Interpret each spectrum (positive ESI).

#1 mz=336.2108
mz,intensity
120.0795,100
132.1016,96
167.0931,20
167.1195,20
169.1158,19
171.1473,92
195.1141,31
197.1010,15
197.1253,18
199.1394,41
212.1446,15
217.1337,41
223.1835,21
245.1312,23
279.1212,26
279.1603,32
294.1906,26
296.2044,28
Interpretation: Low-mass fragments fit 167.1195 C9H15N2O+. Observed at 3.5 min.

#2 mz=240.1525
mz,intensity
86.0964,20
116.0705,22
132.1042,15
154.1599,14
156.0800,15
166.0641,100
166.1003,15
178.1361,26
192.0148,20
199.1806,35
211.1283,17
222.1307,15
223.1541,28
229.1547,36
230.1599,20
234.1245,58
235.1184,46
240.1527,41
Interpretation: Low-mass fragments fit 154.1599 C10H20N+, 86.0964 C5H12N+. Possible markers: 86.0964 (leucine or isoleucine immonium). Observed at 2.1 min.

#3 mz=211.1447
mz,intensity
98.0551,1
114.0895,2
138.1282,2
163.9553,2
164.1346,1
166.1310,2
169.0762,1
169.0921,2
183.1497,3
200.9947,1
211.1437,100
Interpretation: [M+H]+ of C11H18N2O2; a weak lead is Cyclo(proline-leucine), CC(C)CC1NC(=O)C2CCCN2C1=O or something close to it. Observed at 4.9 min.

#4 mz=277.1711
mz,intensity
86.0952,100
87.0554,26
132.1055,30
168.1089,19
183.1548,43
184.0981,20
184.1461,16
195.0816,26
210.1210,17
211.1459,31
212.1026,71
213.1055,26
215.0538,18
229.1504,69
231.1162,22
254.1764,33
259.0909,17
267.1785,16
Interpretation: Low-mass fragments fit 87.0554 C3H7N2O+, 86.0952 C5H12N+. Possible markers: 86.0952 (leucine or isoleucine immonium). Observed at 2.7 min.

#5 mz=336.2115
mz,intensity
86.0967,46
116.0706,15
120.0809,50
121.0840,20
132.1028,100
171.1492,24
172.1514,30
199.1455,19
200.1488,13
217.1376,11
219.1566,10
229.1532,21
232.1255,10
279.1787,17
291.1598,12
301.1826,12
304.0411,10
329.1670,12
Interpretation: Low-mass fragments fit 116.0706 C5H10NO2+, 86.0967 C5H12N+. Possible markers: 86.0967 (leucine or isoleucine immonium). Observed at 3.6 min.

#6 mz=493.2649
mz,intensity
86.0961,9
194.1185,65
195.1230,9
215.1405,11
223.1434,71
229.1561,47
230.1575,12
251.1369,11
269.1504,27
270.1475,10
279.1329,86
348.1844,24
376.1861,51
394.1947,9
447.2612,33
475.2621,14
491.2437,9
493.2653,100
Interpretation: C24H37N4O7+; most likely C24H36N4O7 as [M+H]+. No structure assigned. This scan alone may not settle the call. (p = 0.81). Observed at 4.0 min.
Peaks: 86.0961 C5H12N+; 194.1185 C11H16NO2+; 223.1434 C12H19N2O2+; 279.1329 C14H19N2O4+; 376.1861 C19H26N3O5+; 394.1947 C19H28N3O6+; 447.2612 C23H35N4O5+; 493.2653 precursor

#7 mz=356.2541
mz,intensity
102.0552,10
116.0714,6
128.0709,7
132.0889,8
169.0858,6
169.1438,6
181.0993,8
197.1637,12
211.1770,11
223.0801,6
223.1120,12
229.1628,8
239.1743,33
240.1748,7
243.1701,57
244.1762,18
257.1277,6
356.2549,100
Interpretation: C18H34N3O4+; most likely C18H33N3O4 as [M+H]+. No structure assigned. This scan alone may not settle the call. (p = 0.75). Observed at 3.2 min.
Peaks: 102.0552 C4H8NO2+; 116.0714 C5H10NO2+; 128.0709 C6H10NO2+; 169.0858 C9H13O3+; 181.0993 C14H13+; 197.1637 C11H21N2O+; 239.1743 C13H23N2O2+; 243.1701 C12H23N2O3+; 356.2549 precursor

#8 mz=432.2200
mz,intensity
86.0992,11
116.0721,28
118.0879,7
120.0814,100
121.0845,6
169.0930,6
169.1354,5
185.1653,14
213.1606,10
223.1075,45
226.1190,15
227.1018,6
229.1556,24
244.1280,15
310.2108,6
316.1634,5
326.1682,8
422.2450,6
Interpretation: Low-mass fragments fit 118.0879 C5H12NO2+, 116.0721 C5H10NO2+. Observed at 3.4 min.

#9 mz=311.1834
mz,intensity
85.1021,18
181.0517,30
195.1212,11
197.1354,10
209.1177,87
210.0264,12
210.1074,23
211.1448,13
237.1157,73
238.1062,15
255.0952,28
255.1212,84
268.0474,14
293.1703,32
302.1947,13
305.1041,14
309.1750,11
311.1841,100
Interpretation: Best ion formula, uncertain: C17H27O5+. This scan alone may not settle the call. Observed at 4.9 min.

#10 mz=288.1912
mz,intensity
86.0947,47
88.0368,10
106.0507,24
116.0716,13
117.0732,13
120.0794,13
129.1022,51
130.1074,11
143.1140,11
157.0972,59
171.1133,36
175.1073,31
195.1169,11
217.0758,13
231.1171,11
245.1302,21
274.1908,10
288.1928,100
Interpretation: Best ion formula, uncertain: C13H26N3O4+. (p = 0.57). Observed at 2.1 min.
Possible structures for C13H25N3O4 [M+H]+ (probability): 5% Gly-Val-Leu, CC(C)CC(NC(=O)C(NC(=O)CN)C(C)C)C(=O)O; 4% Ile-Gly-Val, CCC(C)C(N)C(=O)NCC(=O)NC(C(=O)O)C(C)C; 4% Gly-Ile-Val, CCC(C)C(NC(=O)CN)C(=O)NC(C(=O)O)C(C)C; 3% Leu-Gly-Val, CC(C)CC(N)C(=O)NCC(=O)NC(C(=O)O)C(C)C; 84% not listed
Peaks: 86.0947 C5H12N+; 106.0507 C3H8NO3+; 116.0716 C5H10NO2+; 120.0794 C8H10N+; 129.1022 C6H13N2O+; 157.0972 C7H13N2O2+; 171.1133 C8H15N2O2+; 175.1073 C7H15N2O3+; 288.1928 precursor

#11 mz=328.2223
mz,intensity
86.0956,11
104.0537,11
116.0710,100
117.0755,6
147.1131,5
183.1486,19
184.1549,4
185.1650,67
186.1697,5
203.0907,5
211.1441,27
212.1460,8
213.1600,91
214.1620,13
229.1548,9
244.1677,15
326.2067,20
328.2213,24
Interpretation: [M+H]+ of C16H29N3O4; a weak lead is Ile-Val-Pro, CCC(C)C(N)C(=O)NC(C(=O)N1CCCC1C(=O)O)C(C)C or something close to it. Class: Carboxylic acids and derivatives. (p = 0.52). Observed at 2.1 min.
Possible structures for C16H29N3O4 [M+H]+ (probability): 29% Val-Leu-Pro, CC(C)CC(NC(=O)C(N)C(C)C)C(=O)N1CCCC1C(=O)O; 14% Val-Ile-Pro, CCC(C)C(NC(=O)C(N)C(C)C)C(=O)N1CCCC1C(=O)O; 6% Ile-Val-Pro, CCC(C)C(N)C(=O)NC(C(=O)N1CCCC1C(=O)O)C(C)C; 5% Leu-Val-Pro, CC(C)CC(N)C(=O)NC(C(=O)N1CCCC1C(=O)O)C(C)C; 46% not listed
Peaks: 86.0956 C5H12N+; 116.0710 C5H10NO2+; 147.1131 C6H15N2O2+; 183.1486 C10H19N2O+; 185.1650 C10H21N2O+; 211.1441 C11H19N2O2+; 213.1600 C11H21N2O2+; 229.1548 C11H21N2O3+; 328.2213 precursor

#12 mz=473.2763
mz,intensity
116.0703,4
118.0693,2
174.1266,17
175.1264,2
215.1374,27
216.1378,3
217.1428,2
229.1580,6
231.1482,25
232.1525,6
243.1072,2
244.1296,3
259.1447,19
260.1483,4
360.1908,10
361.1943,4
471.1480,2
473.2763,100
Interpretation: Best ion formula, uncertain: C25H37N4O5+. This scan alone may not settle the call. (p = 0.76). Observed at 3.7 min.
Peaks: 116.0703 C5H10NO2+; 174.1266 C12H16N+; 215.1374 C10H19N2O3+; 229.1580 C16H21O+; 231.1482 C14H19N2O+; 243.1072 C9H15N4O4+; 244.1296 C10H18N3O4+; 360.1908 C19H26N3O4+; 473.2763 precursor

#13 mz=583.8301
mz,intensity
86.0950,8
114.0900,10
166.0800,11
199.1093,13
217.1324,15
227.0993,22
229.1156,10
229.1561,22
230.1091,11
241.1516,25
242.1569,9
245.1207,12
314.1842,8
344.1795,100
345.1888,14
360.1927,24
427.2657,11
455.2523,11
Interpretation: Low-mass fragments fit 86.0950 C5H12N+. Observed at 4.0 min.

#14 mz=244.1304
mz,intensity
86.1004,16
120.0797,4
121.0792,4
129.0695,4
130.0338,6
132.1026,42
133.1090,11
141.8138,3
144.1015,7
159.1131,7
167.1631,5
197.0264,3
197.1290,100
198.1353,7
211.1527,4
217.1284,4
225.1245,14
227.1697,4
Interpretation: Best ion formula, uncertain: C10H18N3O4+. Observed at 2.3 min.

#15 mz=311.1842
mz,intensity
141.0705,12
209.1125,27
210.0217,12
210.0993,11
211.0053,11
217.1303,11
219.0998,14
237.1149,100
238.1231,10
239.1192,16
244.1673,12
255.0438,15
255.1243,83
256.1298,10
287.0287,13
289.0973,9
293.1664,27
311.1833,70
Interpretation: Best ion formula, uncertain: C17H27O5+. This scan alone may not settle the call. Much of the strong signal is not assigned to this ion. Observed at 4.9 min.

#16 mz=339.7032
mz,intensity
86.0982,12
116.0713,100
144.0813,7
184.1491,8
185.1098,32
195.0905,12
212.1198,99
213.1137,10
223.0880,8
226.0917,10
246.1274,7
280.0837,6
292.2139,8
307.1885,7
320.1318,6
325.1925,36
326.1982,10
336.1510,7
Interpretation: Low-mass fragments fit 116.0713 C5H10NO2+, 86.0982 C5H12N+. Observed at 3.8 min.

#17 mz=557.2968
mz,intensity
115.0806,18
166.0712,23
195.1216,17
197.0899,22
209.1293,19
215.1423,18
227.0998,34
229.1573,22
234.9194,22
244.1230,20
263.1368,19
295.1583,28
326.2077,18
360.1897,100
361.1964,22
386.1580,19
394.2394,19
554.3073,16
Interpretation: C29H41N4O7+; most likely C29H40N4O7 as [M+H]+. No structure assigned. This scan alone may not settle the call. (p = 0.72). Observed at 4.6 min.
Peaks: 166.0712 C5H12NO5+; 209.1293 C11H17N2O2+; 215.1423 C15H19O+; 229.1573 C16H21O+; 360.1897 C19H26N3O4+; 386.1580 C21H24NO6+; 394.2394 C25H32NO3+

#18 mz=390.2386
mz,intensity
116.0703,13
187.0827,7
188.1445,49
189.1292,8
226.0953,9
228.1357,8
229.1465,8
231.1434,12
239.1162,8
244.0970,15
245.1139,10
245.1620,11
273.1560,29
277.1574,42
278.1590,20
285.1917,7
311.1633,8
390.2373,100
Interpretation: Best ion formula, uncertain: C21H32N3O4+. This scan alone may not settle the call. (p = 0.75). Observed at 3.8 min.
Peaks: 116.0703 C5H10NO2+; 188.1445 C13H18N+; 189.1292 C13H17O+; 244.0970 C14H14NO3+; 311.1633 C20H23O3+; 390.2373 precursor

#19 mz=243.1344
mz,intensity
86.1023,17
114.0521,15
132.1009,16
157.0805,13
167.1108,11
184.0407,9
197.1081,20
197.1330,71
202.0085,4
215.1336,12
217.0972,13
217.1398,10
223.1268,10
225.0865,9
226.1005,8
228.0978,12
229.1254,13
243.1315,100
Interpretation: The ion is C11H19N2O4+. This scan alone may not settle the call. Much of the strong signal is not assigned to this ion. Observed at 2.4 min.

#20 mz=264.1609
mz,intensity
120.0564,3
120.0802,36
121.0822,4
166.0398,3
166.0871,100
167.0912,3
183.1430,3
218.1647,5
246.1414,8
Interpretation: Tentatively Phe-C6:0, CCCCCC(=O)NC(Cc1ccccc1)C(=O)O (C15H21NO3, [M+H]+). Class: Carboxylic acids and derivatives. (p = 0.64). Observed at 4.3 min.
Possible structures for C15H21NO3 [M+H]+ (probability): 64% Phe-C6:0, CCCCCC(=O)NC(Cc1ccccc1)C(=O)O; 7% 2-(4-methylpentanoylamino)-3-phenylpropanoic acid, CC(C)CCC(=O)NC(Cc1ccccc1)C(=O)O; 29% not listed
Peaks: 120.0802 C8H10N+; 166.0871 C9H12NO2+

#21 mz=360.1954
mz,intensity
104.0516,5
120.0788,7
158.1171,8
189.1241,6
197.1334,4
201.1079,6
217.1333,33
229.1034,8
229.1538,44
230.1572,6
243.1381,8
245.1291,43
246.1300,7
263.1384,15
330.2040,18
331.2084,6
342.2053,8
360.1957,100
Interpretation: [M+H]+ of C19H25N3O4; a weak lead is Pro-Phe-Pro, O=C(NC(Cc1ccccc1)C(=O)N1CCCC1C(=O)O)C1CCCN1 or something close to it. This scan alone may not settle the call. (p = 0.64). Observed at 2.4 min.
Possible structures for C19H25N3O4 [M+H]+ (probability): 64% Pro-Phe-Pro, O=C(NC(Cc1ccccc1)C(=O)N1CCCC1C(=O)O)C1CCCN1; 7% Phe-Pro-Pro, NC(Cc1ccccc1)C(=O)N1CCCC1C(=O)N1CCCC1C(=O)O; 29% not listed
Peaks: 120.0788 C8H10N+; 158.1171 C8H16NO2+; 189.1241 C8H17N2O3+; 197.1334 C15H17+; 217.1333 C13H17N2O+; 229.1034 C18H13+; 229.1538 C11H21N2O3+; 243.1381 C16H19O2+; 245.1291 C14H17N2O2+; 263.1384 C14H19N2O3+

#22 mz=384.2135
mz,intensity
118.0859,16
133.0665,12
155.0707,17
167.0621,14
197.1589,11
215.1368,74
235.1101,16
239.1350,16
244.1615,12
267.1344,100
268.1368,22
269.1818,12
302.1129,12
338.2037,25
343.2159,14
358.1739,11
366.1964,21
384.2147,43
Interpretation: C18H30N3O6+; most likely C18H29N3O6 as [M+H]+. No structure assigned. This scan alone may not settle the call. (p = 0.89). Observed at 3.7 min.
Peaks: 118.0859 C5H12NO2+; 133.0665 C9H9O+; 155.0707 C8H11O3+; 215.1368 C10H19N2O3+; 267.1344 C13H19N2O4+; 338.2037 C17H28N3O4+; 384.2147 precursor

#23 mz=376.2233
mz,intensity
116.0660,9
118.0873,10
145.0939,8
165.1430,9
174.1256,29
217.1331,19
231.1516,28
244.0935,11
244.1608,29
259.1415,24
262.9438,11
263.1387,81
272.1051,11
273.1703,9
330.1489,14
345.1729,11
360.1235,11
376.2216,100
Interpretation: Best ion formula, uncertain: C20H30N3O4+. This scan alone may not settle the call. (p = 0.86). Observed at 3.8 min.
Peaks: 118.0873 C5H12NO2+; 217.1331 C13H17N2O+; 231.1516 C14H19N2O+; 259.1415 C15H19N2O2+; 263.1387 C14H19N2O3+; 376.2216 precursor

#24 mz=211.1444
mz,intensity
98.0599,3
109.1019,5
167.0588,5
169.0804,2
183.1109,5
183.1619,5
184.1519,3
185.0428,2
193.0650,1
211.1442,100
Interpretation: Best ion formula, uncertain: C11H19N2O2+. This scan alone may not settle the call. Observed at 4.4 min.

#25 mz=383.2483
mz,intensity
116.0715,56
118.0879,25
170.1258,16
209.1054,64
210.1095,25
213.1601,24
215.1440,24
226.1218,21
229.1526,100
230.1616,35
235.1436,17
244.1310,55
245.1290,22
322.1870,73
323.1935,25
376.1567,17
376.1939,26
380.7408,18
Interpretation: Low-mass fragments fit 118.0879 C5H12NO2+, 116.0715 C5H10NO2+. Observed at 3.2 min.

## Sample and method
Sample origin: Staphylococcus capitis
Acquired on: maXis
Setting: healthy human skin isolate
Medium: Tryptic Soy Broth
Extract: methanol
Material: bacterial culture supernatant extract
Data set: Staphylococcus healthy skin isolates
